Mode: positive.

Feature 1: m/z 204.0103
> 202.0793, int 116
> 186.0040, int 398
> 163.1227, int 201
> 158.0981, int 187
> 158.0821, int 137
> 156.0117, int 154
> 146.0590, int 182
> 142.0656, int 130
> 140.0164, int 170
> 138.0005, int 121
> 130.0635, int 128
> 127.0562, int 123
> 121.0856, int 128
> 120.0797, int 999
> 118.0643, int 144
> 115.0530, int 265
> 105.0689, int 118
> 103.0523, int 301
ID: Not annotated. Eluted at 299 s.

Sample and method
Sample origin: Photorhabdus or Xenorhabdus
Mass spectrometer: impact
Preparation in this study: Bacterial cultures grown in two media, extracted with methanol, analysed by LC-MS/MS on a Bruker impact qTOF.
Material: bacterial culture extract
Extract: methanol
Method: Bruker impact qTOF LC-MS/MS
Data set: PhotoXeno Thai screen
